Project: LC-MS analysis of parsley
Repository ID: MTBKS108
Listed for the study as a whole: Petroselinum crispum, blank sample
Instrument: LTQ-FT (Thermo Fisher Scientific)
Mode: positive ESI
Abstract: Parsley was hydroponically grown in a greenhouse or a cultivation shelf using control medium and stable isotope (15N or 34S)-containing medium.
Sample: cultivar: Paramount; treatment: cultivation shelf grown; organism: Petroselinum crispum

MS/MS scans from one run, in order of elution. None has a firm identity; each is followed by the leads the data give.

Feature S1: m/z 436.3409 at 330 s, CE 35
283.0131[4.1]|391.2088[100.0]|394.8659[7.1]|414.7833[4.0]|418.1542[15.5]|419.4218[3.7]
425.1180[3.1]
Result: Best ion formula, uncertain: C26H46NO4+. A better scan would help confirm this. Some main peaks are unassigned, so the spectrum may be mixed.

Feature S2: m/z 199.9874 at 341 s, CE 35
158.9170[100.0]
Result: Likely inorganic or metal-containing ion. A better scan would help confirm this. The spectrum may be mixed.

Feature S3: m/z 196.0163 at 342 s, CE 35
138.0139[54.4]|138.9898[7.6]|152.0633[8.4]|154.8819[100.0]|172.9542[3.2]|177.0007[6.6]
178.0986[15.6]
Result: Likely inorganic or metal-containing ion. A better scan would help confirm this.

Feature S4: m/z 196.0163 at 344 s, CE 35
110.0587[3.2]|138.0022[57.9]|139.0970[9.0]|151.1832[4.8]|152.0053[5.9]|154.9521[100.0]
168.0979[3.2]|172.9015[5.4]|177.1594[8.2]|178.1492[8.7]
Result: Likely inorganic or metal-containing ion. A better scan would help confirm this.

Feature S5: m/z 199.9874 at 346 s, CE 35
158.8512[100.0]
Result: Likely inorganic or metal-containing ion. A better scan would help confirm this.

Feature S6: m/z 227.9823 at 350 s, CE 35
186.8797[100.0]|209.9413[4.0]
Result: Likely inorganic or metal-containing ion.

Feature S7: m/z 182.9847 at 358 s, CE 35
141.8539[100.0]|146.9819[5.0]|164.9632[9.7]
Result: Likely inorganic or metal-containing ion. A better scan would help confirm this. The spectrum may be mixed.

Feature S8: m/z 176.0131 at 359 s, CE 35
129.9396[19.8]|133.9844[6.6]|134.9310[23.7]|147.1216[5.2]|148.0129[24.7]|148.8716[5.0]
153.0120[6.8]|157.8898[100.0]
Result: Likely inorganic or metal-containing ion. The spectrum may be mixed.

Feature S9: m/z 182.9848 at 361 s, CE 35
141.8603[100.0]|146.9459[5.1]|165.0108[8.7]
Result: Likely inorganic or metal-containing ion. A better scan would help confirm this. The spectrum may be mixed.

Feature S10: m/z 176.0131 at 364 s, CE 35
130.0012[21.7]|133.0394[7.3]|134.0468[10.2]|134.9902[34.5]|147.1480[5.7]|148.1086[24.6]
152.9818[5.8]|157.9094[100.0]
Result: Likely inorganic or metal-containing ion. A better scan would help confirm this. The spectrum may be mixed.

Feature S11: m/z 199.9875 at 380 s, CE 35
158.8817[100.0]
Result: Likely inorganic or metal-containing ion.

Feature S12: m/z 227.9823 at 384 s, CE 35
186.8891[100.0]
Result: Likely inorganic or metal-containing ion.

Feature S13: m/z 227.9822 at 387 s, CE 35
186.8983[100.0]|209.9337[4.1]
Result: Likely inorganic or metal-containing ion. A better scan would help confirm this.

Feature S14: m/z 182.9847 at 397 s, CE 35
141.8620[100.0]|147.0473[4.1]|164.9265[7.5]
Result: Likely inorganic or metal-containing ion. The spectrum may be mixed.

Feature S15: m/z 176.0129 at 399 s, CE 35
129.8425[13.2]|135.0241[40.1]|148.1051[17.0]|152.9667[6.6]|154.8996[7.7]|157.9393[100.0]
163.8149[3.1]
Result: Likely inorganic or metal-containing ion.

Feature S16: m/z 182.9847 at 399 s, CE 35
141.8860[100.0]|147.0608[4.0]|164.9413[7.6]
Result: Likely inorganic or metal-containing ion.

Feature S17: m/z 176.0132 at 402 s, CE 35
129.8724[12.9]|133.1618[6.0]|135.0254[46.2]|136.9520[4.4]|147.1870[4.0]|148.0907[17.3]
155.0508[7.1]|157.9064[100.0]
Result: Likely inorganic or metal-containing ion. A better scan would help confirm this.

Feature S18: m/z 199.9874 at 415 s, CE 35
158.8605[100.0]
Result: Likely inorganic or metal-containing ion. A better scan would help confirm this. The spectrum may be mixed.

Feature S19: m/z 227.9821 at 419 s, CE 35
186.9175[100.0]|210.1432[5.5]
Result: Likely inorganic or metal-containing ion. A better scan would help confirm this.

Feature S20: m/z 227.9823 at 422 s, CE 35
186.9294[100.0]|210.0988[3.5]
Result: Likely inorganic or metal-containing ion. A better scan would help confirm this.

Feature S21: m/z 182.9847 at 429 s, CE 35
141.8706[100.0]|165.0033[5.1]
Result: Likely inorganic or metal-containing ion. A better scan would help confirm this. The spectrum may be mixed.

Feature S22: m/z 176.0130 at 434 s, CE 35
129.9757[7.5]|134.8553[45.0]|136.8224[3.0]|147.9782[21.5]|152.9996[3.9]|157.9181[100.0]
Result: Likely inorganic or metal-containing ion. The spectrum may be mixed.

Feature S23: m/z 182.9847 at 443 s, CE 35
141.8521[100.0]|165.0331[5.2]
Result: Likely inorganic or metal-containing ion.

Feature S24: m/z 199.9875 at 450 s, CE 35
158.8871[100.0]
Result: Likely inorganic or metal-containing ion. A better scan would help confirm this. The spectrum may be mixed.

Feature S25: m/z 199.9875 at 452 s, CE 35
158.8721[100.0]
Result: Likely inorganic or metal-containing ion.

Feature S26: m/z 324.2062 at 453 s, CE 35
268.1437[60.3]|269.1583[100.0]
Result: Best ion formula, uncertain: C20H26N3O+. A better scan would help confirm this. Some main peaks are unassigned, so the spectrum may be mixed.

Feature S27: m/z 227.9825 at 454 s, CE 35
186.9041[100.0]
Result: Likely inorganic or metal-containing ion.

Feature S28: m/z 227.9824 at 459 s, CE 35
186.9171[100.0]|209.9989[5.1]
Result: Likely inorganic or metal-containing ion. A better scan would help confirm this.

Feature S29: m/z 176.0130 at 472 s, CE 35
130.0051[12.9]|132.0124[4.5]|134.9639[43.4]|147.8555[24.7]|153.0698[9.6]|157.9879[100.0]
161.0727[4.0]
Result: Likely inorganic or metal-containing ion. A better scan would help confirm this.

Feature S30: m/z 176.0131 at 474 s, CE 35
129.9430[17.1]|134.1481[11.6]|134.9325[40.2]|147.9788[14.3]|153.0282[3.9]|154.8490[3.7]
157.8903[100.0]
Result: Likely inorganic or metal-containing ion.

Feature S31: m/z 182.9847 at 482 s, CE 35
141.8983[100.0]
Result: Likely inorganic or metal-containing ion. The spectrum may be mixed.

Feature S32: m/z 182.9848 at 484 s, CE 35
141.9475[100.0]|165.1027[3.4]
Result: Likely inorganic or metal-containing ion.

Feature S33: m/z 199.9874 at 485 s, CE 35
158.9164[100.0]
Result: Likely inorganic or metal-containing ion.

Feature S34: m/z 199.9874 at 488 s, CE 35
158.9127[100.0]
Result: Likely inorganic or metal-containing ion. A better scan would help confirm this. The spectrum may be mixed.
